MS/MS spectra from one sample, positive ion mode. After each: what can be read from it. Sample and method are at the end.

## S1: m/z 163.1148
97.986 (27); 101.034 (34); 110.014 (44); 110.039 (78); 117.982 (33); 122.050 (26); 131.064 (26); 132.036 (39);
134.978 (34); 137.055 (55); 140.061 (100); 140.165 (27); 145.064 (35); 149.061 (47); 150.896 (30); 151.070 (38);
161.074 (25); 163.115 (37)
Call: Unassigned. It comes off at 3.1 min.

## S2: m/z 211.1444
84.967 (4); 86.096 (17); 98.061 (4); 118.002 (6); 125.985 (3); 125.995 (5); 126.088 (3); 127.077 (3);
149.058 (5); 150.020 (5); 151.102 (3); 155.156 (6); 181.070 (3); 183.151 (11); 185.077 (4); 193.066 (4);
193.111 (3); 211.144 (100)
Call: C11H19N2O2+; most likely C11H18N2O2 as [M+H]+. No structure assigned. It comes off at 3.1 min.

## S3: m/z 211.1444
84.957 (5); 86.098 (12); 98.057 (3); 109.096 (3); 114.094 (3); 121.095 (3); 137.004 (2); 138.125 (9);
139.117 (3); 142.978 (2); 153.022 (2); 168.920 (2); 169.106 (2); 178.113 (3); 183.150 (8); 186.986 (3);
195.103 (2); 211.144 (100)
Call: Ion formula C11H19N2O2+; adduct and structure open. It comes off at 3.2 min.

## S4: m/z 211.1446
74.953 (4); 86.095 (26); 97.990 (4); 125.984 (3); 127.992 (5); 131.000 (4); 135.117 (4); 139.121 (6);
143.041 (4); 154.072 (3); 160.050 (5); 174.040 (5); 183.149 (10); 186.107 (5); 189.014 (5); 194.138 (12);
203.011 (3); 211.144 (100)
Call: C11H19N2O2+; most likely C11H18N2O2 as [M+H]+. No structure assigned. It comes off at 3.5 min.

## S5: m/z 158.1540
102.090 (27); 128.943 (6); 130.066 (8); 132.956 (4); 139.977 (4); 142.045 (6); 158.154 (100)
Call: C9H20NO+; most likely C9H19NO as [M+H]+. No structure assigned. It comes off at 3.4 min.

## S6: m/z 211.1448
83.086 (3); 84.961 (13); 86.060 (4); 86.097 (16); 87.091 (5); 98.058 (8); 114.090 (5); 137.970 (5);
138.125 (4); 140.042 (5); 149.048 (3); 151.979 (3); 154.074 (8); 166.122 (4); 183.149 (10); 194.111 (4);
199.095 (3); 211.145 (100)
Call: [M+H]+ of C11H18N2O2; a weak lead is Cyclo(proline-leucine), CC(C)CC1NC(=O)C2CCCN2C1=O or something close to it. It comes off at 3.2 min.

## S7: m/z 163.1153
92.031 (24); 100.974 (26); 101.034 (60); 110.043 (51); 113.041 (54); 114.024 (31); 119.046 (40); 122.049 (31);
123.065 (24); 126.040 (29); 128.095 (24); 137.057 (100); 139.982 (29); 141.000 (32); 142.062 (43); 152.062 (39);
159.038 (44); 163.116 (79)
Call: No annotation. It comes off at 3.0 min.

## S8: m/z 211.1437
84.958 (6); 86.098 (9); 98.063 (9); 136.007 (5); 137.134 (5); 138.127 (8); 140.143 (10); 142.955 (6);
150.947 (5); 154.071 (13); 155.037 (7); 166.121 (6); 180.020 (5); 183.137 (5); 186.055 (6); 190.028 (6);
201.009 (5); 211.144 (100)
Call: C11H19N2O2+; most likely C11H18N2O2 as [M+H]+. No structure assigned. It comes off at 3.6 min.

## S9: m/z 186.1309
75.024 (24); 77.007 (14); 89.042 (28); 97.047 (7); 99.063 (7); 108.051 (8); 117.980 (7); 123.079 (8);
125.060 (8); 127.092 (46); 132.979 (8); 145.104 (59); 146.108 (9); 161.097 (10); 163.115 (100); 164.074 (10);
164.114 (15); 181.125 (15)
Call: Unknown. It comes off at 2.8 min.

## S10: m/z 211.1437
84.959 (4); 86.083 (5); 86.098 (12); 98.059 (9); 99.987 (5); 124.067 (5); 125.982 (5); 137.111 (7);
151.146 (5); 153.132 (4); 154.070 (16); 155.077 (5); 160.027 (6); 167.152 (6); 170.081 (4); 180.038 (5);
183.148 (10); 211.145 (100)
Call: Best ion formula, uncertain: C11H19N2O2+. It comes off at 3.3 min.

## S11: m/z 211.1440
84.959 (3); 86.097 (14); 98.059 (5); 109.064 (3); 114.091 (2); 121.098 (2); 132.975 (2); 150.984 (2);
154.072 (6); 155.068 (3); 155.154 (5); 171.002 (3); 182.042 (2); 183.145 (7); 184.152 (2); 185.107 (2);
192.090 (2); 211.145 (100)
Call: [M+H]+ of C11H18N2O2; a weak lead is Cyclo(proline-leucine), CC(C)CC1NC(=O)C2CCCN2C1=O or something close to it. It comes off at 3.3 min.

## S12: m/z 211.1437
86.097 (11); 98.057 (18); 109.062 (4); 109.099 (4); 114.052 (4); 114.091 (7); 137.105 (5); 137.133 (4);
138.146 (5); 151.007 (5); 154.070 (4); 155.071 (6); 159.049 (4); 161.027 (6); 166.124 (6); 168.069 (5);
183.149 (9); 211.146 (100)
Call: Losses from the precursor: CO to 183.149. By mass alone: 137.133 C10H17+, 86.097 C5H12N+. Possible markers: 86.097 (leucine or isoleucine immonium). It comes off at 3.3 min.

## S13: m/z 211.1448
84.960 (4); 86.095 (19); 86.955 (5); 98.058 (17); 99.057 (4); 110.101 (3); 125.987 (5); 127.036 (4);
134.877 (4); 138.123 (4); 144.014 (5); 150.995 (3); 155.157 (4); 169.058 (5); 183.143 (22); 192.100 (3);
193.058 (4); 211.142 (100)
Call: Best ion formula, uncertain: C11H19N2O2+. It comes off at 3.4 min.

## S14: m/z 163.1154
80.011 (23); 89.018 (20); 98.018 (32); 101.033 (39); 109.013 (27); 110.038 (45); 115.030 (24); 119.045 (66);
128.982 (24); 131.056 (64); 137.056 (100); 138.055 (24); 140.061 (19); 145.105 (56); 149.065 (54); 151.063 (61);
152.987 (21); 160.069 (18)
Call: Losses from the precursor: H2O to 145.105. It comes off at 3.1 min.

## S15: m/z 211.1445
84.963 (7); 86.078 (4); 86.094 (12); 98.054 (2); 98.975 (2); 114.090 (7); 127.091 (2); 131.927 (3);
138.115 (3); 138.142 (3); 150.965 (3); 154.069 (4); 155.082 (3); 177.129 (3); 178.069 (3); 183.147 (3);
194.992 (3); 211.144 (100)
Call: Ion formula C11H19N2O2+; adduct and structure open. It comes off at 3.5 min.

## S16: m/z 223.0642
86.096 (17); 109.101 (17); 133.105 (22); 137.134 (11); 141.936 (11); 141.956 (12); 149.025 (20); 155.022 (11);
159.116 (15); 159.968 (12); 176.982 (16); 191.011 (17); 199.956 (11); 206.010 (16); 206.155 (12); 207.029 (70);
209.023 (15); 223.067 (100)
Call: Reads as siloxane background ion. This scan alone may not settle the call. (p = 0.93). It comes off at 3.4 min.

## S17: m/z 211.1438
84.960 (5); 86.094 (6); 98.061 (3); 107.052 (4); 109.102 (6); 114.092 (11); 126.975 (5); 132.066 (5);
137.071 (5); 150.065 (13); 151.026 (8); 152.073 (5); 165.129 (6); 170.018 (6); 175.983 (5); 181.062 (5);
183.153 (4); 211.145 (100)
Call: C11H19N2O2+; most likely C11H18N2O2 as [M+H]+. No structure assigned. It comes off at 3.5 min.

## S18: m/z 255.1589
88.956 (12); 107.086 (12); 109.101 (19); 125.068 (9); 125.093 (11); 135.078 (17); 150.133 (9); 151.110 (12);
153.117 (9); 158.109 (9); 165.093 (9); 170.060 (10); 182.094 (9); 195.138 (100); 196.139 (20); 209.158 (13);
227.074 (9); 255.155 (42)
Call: Best ion formula, uncertain: C14H23O4+. This scan alone may not settle the call. (p = 0.86). It comes off at 3.4 min.
Peak assignments: 195.138 C12H19O2+; 109.101 C8H13+; 107.086 C8H11+

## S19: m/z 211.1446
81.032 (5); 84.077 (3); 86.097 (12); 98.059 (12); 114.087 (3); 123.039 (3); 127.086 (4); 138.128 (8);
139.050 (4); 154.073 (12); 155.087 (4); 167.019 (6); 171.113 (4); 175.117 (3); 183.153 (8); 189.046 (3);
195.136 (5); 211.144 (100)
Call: [M+H]+ of C11H18N2O2; a weak lead is Cyclo(proline-leucine), CC(C)CC1NC(=O)C2CCCN2C1=O or something close to it. Class: Carboxylic acids and derivatives. (p = 0.67). It comes off at 3.3 min.
Peak assignments: 211.144 precursor; 171.113 C8H15N2O2+; 154.073 C7H10N2O2+•; 139.050 C6H7N2O2+; 138.128 C9H16N+; 127.086 C6H11N2O+; 98.059 C5H8NO+; 86.097 C5H12N+; 81.032 C5H5O+
Candidates for C11H18N2O2 [M+H]+, with the chance of each: Cyclo(proline-leucine), CC(C)CC1NC(=O)C2CCCN2C1=O 0.44; CCCCC1NC(=O)C2CCCN2C1=O 0.08; other 0.48

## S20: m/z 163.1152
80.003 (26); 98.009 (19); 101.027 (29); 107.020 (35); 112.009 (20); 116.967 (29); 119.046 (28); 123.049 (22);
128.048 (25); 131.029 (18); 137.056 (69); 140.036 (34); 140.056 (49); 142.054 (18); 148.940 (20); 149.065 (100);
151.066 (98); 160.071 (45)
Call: Unassigned. It comes off at 3.0 min.

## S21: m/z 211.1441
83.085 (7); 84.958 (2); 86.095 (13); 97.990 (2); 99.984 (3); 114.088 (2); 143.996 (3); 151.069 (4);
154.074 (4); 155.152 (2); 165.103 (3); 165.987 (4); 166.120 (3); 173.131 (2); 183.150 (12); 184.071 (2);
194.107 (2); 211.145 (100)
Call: C11H19N2O2+; most likely C11H18N2O2 as [M+H]+. No structure assigned. It comes off at 3.3 min.

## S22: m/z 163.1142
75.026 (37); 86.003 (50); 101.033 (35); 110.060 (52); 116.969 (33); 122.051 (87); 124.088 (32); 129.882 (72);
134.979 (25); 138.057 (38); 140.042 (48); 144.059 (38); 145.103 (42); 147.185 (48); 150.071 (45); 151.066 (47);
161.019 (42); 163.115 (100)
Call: Losses from the precursor: H2O to 145.103. It comes off at 2.9 min.

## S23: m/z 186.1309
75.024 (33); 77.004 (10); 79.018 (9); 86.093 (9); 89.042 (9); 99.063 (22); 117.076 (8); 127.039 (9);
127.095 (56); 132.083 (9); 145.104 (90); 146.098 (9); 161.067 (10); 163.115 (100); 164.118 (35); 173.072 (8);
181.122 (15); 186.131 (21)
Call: Not annotated. It comes off at 2.8 min.

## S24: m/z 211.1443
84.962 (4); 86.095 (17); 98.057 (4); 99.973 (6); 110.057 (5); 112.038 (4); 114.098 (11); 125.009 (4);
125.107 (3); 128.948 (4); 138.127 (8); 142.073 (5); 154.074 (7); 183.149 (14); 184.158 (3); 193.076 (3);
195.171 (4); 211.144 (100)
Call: C11H19N2O2+; most likely C11H18N2O2 as [M+H]+. No structure assigned. It comes off at 3.5 min.

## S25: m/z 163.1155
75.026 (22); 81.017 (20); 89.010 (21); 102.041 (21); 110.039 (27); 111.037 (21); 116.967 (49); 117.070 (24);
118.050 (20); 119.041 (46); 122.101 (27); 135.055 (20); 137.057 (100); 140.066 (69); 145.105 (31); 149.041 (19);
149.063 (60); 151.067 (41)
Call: Losses from the precursor: H2O to 145.105. It comes off at 3.0 min.

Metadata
Mass spectrometer: maXis
Study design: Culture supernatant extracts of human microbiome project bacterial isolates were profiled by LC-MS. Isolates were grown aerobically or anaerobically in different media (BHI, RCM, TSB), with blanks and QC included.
Run details: method: C18 reverse phase, positive ESI, maXis Impact HD; run type: blank
Dataset: HMP cultures full set
MassIVE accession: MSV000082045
